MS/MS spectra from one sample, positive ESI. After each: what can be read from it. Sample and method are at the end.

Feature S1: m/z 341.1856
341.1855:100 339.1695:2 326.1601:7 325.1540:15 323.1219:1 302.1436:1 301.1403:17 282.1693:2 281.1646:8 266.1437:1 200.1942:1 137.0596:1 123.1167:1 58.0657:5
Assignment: Mass differences fit C2H4O2 to 281.1646. Likely formula C20H24N2O3 ([M+H]+, ion C20H25N2O3+). Elutes at 16.7 min.

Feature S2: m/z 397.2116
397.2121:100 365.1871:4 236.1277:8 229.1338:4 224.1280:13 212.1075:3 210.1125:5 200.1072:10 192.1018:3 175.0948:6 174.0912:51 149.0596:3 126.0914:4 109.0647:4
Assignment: Tentatively Paynantheine, C=CC1CN2CCc3c([nH]c4cccc(OC)c34)C2CC1C(=COC)C(=O)OC or a related isomer (C23H28N2O4, [M+H]+). Elutes at 16.7 min.
Ranked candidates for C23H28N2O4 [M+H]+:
- Paynantheine, C=CC1CN2CCc3c([nH]c4cccc(OC)c34)C2CC1C(=COC)C(=O)OC (0.33)
- none of these (0.67)

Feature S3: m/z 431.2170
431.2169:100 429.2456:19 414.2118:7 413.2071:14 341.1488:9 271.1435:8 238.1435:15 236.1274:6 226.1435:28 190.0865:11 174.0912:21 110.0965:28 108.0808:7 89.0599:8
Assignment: Mass differences fit H2O to 413.2071. Tentatively CCC1CN2CCC3(OO)C(=Nc4cccc(OC)c43)C2CC1C(=COC)C(=O)OC or a related isomer (C23H30N2O6, [M+H]+). Elutes at 16.7 min.

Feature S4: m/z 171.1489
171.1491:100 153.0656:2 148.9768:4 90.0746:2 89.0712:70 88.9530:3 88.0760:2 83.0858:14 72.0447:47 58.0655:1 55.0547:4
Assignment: Likely formula C9H18N2O ([M+H]+, ion C9H19N2O+). Elutes at 16.7 min.
Ranked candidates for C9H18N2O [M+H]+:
- 3-Cyclohexyl-1,1-dimethylurea, CN(C)C(=O)NC1CCCCC1 (0.14)
- none of these (0.86)

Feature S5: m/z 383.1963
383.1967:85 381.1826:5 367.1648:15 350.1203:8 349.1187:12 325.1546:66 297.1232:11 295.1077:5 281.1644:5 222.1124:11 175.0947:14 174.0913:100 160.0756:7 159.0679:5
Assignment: Best ion formula, uncertain: C22H27N2O4+. Possibly formed in the source. Elutes at 16.7 min.

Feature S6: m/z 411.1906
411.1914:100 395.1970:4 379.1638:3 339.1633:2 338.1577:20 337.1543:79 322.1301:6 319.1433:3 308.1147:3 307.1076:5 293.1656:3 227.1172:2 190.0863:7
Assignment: Best ion formula, uncertain: C23H27N2O5+. Elutes at 16.7 min.

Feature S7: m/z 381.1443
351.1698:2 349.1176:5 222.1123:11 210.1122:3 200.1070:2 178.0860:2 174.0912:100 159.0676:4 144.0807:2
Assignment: Best ion formula, uncertain: C21H21N2O5+. Elutes at 16.8 min.

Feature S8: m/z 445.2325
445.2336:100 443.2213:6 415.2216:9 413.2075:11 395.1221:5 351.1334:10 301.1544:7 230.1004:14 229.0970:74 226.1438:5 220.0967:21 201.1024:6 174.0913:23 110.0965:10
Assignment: Mass differences fit CH2O to 415.2216, CH4O to 413.2075. Best ion formula, uncertain: C24H33N2O6+. Elutes at 16.8 min.

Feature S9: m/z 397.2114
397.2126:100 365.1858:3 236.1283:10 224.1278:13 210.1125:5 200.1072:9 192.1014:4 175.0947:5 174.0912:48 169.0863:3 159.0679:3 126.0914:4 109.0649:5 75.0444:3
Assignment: Tentatively Paynantheine, C=CC1CN2CCc3c([nH]c4cccc(OC)c34)C2CC1C(=COC)C(=O)OC or a related isomer (C23H28N2O4, [M+H]+). Elutes at 16.8 min.
Ranked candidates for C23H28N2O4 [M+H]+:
- Paynantheine, C=CC1CN2CCc3c([nH]c4cccc(OC)c34)C2CC1C(=COC)C(=O)OC (0.33)
- none of these (0.67)

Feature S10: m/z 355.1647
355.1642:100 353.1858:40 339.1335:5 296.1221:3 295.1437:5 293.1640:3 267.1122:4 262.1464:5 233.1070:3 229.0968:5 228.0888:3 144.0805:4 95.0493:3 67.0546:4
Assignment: Mass differences fit C2H4O2 to 295.1437. Fragments with one fitting formula: 144.0805 C10H10N+, 67.0546 C5H7+. Elutes at 16.8 min.

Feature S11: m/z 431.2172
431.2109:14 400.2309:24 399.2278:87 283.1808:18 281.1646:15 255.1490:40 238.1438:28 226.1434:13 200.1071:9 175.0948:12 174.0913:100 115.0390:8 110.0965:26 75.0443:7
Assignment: Tentatively CCC1CN2CCC3(OO)C(=Nc4cccc(OC)c43)C2CC1C(=COC)C(=O)OC or a related isomer (C23H30N2O6, [M+H]+). Class: Corynanthean-type alkaloids. Elutes at 16.8 min.
Ranked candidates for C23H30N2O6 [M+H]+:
- CCC1CN2CCC3(OO)C(=Nc4cccc(OC)c43)C2CC1C(=COC)C(=O)OC (0.14)
- none of these (0.86)

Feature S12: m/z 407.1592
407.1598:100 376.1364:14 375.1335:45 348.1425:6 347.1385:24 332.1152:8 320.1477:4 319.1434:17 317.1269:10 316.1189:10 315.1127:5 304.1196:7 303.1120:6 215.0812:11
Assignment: Mass differences fit CH4O to 375.1335, C2H4O2 to 347.1385. Best ion formula, uncertain: C23H23N2O5+. This ion alone may not settle the call. Elutes at 16.8 min.

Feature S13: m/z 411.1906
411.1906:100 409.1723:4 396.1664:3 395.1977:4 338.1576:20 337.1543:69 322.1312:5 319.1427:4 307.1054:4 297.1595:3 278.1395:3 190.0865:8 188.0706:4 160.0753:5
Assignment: Best ion formula, uncertain: C23H27N2O5+. Elutes at 16.8 min.

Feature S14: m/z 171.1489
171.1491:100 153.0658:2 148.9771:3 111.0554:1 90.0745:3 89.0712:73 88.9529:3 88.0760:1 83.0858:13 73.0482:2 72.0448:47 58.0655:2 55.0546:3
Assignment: Likely formula C9H18N2O ([M+H]+, ion C9H19N2O+). Elutes at 16.8 min.
Ranked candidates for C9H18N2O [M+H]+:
- 3-Cyclohexyl-1,1-dimethylurea, CN(C)C(=O)NC1CCCCC1 (0.14)
- none of these (0.86)

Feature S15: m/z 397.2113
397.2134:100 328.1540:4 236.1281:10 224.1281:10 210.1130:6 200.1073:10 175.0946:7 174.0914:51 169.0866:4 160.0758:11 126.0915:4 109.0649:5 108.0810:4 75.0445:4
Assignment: Tentatively Paynantheine, C=CC1CN2CCc3c([nH]c4cccc(OC)c34)C2CC1C(=COC)C(=O)OC or a related isomer (C23H28N2O4, [M+H]+). Elutes at 16.8 min.
Ranked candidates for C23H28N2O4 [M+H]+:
- Paynantheine, C=CC1CN2CCc3c([nH]c4cccc(OC)c34)C2CC1C(=COC)C(=O)OC (0.33)
- none of these (0.67)

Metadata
Organism: Mitragyna speciosa
Instrument: Q Exactive Plus
Strain: red vein
Material: leaf
Method: positive mode, Q Exactive Plus
Project: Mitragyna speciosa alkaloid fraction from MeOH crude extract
